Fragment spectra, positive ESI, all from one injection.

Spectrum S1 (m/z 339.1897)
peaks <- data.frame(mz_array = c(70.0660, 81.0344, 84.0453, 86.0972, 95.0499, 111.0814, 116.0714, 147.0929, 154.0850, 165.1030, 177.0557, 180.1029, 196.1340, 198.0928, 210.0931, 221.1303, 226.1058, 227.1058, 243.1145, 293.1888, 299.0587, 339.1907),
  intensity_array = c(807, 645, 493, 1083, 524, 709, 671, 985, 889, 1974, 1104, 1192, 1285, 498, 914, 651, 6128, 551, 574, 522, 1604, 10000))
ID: Best ion formula, uncertain: C15H28N2NaO5+. This ion alone may not settle the call. (p = 0.56). Retention time: 591 s.
Peaks: 70.0660 C4H8N+; 81.0344 C5H5O+; 84.0453 C4H6NO+; 86.0972 C5H12N+; 95.0499 C6H7O+; 111.0814 C7H11O+; 116.0714 C5H10NO2+; 147.0929 C9H11N2+; 154.0850 C6H13NNaO2+; 165.1030 C9H13N2O+; 177.0557 C10H9O3+; 180.1029 C10H14NO2+; 196.1340 C11H18NO2+; 198.0928 C13H12NO+; 221.1303 C12H17N2O2+; 226.1058 C9H17NNaO4+; 339.1907 C15H28N2NaO5+ precursor

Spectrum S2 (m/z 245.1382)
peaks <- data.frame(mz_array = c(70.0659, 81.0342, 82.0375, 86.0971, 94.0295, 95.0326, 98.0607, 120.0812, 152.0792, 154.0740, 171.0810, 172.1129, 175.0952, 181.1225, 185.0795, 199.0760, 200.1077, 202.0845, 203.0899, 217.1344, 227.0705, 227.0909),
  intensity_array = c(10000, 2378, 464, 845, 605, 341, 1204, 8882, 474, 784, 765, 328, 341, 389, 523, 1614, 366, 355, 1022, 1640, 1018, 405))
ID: Low-mass fragments fit 120.0812 C8H10N+, 98.0607 C5H8NO+, 94.0295 C5H4NO+, 86.0971 C5H12N+, 81.0342 C5H5O+, 70.0659 C4H8N+. Often a marker: 120.0812 (phenylalanine immonium), 70.0659 (proline immonium); isomers are possible. Formula: undetermined. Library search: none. Retention time: 593 s.

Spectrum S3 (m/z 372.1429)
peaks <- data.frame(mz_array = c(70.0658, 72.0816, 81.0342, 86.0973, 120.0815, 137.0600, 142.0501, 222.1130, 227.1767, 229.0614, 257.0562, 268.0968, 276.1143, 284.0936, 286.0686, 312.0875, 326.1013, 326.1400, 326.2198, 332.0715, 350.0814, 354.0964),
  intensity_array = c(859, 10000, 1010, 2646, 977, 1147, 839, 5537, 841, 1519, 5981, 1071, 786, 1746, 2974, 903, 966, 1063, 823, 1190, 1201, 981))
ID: Mass differences fit CH2O2 to 326.1400. Low-mass fragments fit 142.0501 C6H8NO3+, 120.0815 C8H10N+, 86.0973 C5H12N+, 81.0342 C5H5O+, 70.0658 C4H8N+. Often a marker: 86.0973 (leucine or isoleucine immonium); isomers are possible. Formula: undetermined. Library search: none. Retention time: 592 s.

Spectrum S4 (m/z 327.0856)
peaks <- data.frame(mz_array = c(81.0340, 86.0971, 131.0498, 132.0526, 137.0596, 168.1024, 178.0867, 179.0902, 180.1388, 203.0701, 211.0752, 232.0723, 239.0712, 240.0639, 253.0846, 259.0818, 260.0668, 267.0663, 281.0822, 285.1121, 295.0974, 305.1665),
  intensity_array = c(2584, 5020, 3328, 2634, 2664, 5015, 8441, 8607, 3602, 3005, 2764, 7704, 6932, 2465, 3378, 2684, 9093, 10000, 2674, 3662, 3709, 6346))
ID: Mass differences fit CH2O2 to 281.0822, C2H4O2 to 267.0663. Low-mass fragments fit 86.0971 C5H12N+, 81.0340 C5H5O+. Often a marker: 86.0971 (leucine or isoleucine immonium); isomers are possible. Formula: undetermined. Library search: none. Retention time: 593 s.

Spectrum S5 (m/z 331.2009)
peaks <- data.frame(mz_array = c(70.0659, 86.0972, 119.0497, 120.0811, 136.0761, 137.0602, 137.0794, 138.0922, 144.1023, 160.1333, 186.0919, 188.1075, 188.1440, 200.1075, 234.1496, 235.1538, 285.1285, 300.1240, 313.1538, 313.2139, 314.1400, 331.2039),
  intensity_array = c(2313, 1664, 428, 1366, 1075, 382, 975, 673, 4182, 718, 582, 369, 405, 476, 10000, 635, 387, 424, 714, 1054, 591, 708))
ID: Low-mass fragments fit 144.1023 C7H14NO2+, 138.0922 C8H12NO+, 136.0761 C8H10NO+, 120.0811 C8H10N+, 86.0972 C5H12N+, 70.0659 C4H8N+. Often a marker: 86.0972 (leucine or isoleucine immonium), 70.0659 (proline immonium); isomers are possible. Tentative formulas, best first: C19H27N2O3+ (score 0.35, explains 69%). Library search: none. Retention time: 593 s.

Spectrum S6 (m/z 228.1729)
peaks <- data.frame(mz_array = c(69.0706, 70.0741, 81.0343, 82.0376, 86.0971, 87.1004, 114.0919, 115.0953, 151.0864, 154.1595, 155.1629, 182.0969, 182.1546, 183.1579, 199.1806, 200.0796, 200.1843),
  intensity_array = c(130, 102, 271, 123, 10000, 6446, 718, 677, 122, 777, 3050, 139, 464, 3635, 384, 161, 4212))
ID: Low-mass fragments fit 154.1595 C10H20N+, 114.0919 C6H12NO+, 86.0971 C5H12N+. Often a marker: 86.0971 (leucine or isoleucine immonium); isomers are possible. Formula: undetermined. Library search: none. Retention time: 591 s.

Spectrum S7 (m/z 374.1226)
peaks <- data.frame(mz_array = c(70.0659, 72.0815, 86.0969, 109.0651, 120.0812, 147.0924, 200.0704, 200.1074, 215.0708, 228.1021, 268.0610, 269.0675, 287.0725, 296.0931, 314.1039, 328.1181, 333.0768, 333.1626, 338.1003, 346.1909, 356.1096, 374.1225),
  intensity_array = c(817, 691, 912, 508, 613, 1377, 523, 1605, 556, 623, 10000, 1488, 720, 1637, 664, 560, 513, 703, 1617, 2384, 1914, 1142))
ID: Low-mass fragments fit 147.0924 C9H11N2+, 120.0812 C8H10N+, 109.0651 C7H9O+, 86.0969 C5H12N+, 72.0815 C4H10N+, 70.0659 C4H8N+. Formula: undetermined. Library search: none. Retention time: 591 s.

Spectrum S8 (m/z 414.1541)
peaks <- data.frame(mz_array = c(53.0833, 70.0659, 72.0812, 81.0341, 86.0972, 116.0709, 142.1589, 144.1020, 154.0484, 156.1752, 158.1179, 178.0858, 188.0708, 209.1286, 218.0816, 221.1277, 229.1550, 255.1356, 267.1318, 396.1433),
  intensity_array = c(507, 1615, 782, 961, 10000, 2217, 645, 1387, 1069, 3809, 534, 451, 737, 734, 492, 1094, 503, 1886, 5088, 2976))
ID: Low-mass fragments fit 158.1179 C8H16NO2+, 156.1752 C10H22N+, 116.0709 C5H10NO2+, 86.0972 C5H12N+, 81.0341 C5H5O+, 72.0812 C4H10N+, 70.0659 C4H8N+. Often a marker: 86.0972 (leucine or isoleucine immonium), 70.0659 (proline immonium); isomers are possible. Formula: undetermined. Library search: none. Retention time: 593 s.

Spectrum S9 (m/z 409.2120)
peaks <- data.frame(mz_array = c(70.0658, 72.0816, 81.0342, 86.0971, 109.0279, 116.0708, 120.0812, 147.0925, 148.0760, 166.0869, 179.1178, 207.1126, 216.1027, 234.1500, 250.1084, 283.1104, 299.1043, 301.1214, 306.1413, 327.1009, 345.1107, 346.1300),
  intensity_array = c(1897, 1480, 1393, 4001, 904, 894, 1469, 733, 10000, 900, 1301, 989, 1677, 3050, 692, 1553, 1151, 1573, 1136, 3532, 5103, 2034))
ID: Low-mass fragments fit 147.0925 C9H11N2+, 120.0812 C8H10N+, 116.0708 C5H10NO2+, 86.0971 C5H12N+, 81.0342 C5H5O+, 72.0816 C4H10N+, 70.0658 C4H8N+. Often a marker: 86.0971 (leucine or isoleucine immonium), 70.0658 (proline immonium); isomers are possible. Formula: undetermined. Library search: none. Retention time: 591 s.

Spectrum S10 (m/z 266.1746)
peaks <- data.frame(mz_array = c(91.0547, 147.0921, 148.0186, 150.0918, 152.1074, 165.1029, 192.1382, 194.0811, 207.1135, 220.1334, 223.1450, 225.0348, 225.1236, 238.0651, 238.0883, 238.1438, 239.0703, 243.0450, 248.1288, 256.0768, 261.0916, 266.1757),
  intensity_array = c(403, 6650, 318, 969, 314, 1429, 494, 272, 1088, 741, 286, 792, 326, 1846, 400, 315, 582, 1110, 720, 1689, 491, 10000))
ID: Mass differences fit C2H6O to 220.1334. Low-mass fragments fit 150.0918 C9H12NO+, 91.0547 C7H7+. Formula: undetermined. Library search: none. Retention time: 592 s.

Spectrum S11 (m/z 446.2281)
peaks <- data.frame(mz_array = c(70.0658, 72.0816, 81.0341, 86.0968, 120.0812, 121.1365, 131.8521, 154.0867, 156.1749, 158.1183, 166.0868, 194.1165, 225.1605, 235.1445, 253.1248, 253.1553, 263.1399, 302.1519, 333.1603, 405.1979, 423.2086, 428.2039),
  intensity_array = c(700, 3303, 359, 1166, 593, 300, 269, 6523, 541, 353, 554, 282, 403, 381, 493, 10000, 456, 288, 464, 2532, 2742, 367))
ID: Low-mass fragments fit 156.1749 C10H22N+, 154.0867 C8H12NO2+, 120.0812 C8H10N+, 86.0968 C5H12N+, 72.0816 C4H10N+, 70.0658 C4H8N+. Tentative formulas, best first: C23H32N3O6+ (score 0.48, explains 76%). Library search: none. Retention time: 591 s.

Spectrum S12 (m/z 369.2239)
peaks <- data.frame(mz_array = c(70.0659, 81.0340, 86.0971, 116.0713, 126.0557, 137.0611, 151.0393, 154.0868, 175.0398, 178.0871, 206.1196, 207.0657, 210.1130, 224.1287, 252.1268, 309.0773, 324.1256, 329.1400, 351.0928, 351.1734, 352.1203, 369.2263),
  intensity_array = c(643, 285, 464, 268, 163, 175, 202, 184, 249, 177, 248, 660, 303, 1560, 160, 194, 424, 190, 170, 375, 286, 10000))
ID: Low-mass fragments fit 154.0868 C8H12NO2+, 126.0557 C6H8NO2+, 116.0713 C5H10NO2+, 86.0971 C5H12N+, 81.0340 C5H5O+, 70.0659 C4H8N+. Often a marker: 86.0971 (leucine or isoleucine immonium), 70.0659 (proline immonium); isomers are possible. Formula: undetermined. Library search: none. Retention time: 593 s.

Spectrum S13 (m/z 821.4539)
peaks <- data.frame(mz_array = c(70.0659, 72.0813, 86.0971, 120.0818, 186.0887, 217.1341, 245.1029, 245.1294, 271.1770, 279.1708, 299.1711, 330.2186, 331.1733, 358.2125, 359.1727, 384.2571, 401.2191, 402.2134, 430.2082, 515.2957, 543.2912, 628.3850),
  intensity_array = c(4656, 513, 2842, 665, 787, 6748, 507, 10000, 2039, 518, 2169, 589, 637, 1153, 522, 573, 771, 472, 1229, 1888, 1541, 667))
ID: Low-mass fragments fit 120.0818 C8H10N+, 86.0971 C5H12N+, 72.0813 C4H10N+, 70.0659 C4H8N+. Often a marker: 86.0971 (leucine or isoleucine immonium), 70.0659 (proline immonium); isomers are possible. Formula: undetermined. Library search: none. Retention time: 593 s.

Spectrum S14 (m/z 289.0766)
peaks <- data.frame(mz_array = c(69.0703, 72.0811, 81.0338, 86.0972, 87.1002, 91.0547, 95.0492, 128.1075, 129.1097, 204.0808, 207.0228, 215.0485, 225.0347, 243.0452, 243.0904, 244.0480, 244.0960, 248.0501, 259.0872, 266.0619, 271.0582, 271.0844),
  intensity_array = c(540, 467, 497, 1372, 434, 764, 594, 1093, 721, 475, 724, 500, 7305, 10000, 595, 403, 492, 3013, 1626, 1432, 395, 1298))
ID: Low-mass fragments fit 86.0972 C5H12N+, 69.0703 C5H9+. Formula: undetermined. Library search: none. Retention time: 591 s.

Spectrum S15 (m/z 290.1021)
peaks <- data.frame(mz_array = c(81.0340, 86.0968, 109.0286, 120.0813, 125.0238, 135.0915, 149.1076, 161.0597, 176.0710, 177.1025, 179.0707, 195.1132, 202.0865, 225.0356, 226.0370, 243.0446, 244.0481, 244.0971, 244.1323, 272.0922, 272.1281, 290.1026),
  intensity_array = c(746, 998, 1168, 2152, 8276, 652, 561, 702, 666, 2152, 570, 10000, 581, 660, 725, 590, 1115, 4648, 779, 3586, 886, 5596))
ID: Likely metal adduct ion. (p = 0.52). Retention time: 593 s.

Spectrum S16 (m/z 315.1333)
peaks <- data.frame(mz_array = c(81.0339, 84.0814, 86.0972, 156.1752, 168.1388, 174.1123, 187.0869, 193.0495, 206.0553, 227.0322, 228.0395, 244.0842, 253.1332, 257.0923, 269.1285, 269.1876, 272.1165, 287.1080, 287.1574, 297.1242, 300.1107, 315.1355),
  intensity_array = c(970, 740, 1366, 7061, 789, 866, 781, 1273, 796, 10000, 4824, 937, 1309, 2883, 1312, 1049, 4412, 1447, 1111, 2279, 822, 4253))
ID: Best ion formula, uncertain: C17H19N2O4+. May be an in-source fragment. Retention time: 592 s.

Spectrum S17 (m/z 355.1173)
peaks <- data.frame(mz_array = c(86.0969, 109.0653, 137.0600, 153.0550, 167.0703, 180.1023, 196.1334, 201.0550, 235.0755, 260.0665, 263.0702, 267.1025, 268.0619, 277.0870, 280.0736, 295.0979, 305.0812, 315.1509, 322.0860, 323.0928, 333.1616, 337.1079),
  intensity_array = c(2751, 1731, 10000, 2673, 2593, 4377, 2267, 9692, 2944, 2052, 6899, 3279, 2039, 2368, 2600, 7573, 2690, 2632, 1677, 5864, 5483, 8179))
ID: Mass differences fit H2O to 337.1079, CH4O to 323.0928, C2H4O2 to 295.0979. Low-mass fragments fit 153.0550 C8H9O3+, 109.0653 C7H9O+, 86.0969 C5H12N+. Often a marker: 86.0969 (leucine or isoleucine immonium); isomers are possible. Formula: undetermined. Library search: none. Retention time: 593 s.

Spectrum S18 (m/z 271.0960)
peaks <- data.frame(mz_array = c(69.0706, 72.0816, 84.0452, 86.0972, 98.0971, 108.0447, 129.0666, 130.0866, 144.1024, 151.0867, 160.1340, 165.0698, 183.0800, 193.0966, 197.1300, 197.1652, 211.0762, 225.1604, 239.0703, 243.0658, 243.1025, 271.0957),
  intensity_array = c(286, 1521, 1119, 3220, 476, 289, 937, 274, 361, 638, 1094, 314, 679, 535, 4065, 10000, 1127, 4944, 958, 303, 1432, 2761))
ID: Mass differences fit CO to 243.1025, C2H4O2 to 211.0762. Low-mass fragments fit 129.0666 C5H9N2O2+, 86.0972 C5H12N+, 84.0452 C4H6NO+, 72.0816 C4H10N+. Often a marker: 86.0972 (leucine or isoleucine immonium); isomers are possible. Formula: undetermined. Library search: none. Retention time: 592 s.

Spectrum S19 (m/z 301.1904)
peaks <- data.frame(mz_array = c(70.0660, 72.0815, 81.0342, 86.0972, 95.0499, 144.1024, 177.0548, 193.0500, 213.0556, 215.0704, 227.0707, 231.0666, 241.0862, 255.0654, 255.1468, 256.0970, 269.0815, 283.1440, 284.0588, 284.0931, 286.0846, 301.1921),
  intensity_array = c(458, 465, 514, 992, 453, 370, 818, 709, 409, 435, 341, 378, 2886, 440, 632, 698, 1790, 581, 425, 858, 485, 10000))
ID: Likely metal adduct ion. (p = 0.53). Retention time: 593 s.

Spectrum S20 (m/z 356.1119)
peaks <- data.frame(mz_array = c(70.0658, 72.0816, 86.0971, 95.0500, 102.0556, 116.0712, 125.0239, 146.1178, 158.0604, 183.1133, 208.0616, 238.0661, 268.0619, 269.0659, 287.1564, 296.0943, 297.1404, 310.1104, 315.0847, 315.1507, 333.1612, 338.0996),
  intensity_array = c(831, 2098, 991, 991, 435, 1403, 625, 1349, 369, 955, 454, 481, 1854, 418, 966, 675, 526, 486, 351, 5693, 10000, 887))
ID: Low-mass fragments fit 146.1178 C7H16NO2+, 125.0239 C6H5O3+, 116.0712 C5H10NO2+, 95.0500 C6H7O+, 86.0971 C5H12N+, 70.0658 C4H8N+. Formula: undetermined. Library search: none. Retention time: 591 s.

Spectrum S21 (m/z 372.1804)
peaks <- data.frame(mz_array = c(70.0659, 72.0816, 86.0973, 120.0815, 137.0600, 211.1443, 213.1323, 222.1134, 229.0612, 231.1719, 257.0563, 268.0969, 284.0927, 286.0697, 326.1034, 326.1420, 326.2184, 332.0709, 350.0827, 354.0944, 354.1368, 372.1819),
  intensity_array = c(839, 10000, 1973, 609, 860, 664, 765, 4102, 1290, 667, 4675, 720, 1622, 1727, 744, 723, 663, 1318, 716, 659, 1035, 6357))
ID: Low-mass fragments fit 120.0815 C8H10N+, 86.0973 C5H12N+, 72.0816 C4H10N+, 70.0659 C4H8N+. Often a marker: 86.0973 (leucine or isoleucine immonium); isomers are possible. Formula: undetermined. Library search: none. Retention time: 591 s.

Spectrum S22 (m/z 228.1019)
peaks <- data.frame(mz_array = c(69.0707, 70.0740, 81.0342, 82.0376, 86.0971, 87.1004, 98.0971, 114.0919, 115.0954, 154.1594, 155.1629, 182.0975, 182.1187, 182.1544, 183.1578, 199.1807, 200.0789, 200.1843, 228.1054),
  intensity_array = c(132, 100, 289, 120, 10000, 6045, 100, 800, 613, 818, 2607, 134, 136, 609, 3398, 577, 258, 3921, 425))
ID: Best ion formula, uncertain: C14H14NO2+. This scan alone may not settle the call. Retention time: 592 s.

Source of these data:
Source given for the study: cereal vinegar sediment (food)
Acquired on: Q Exactive HF-X
Sample metadata: extract: 80% methanol; material: cereal vinegar sediment; method: positive mode, HSS T3, Q Exactive HF-X
Project: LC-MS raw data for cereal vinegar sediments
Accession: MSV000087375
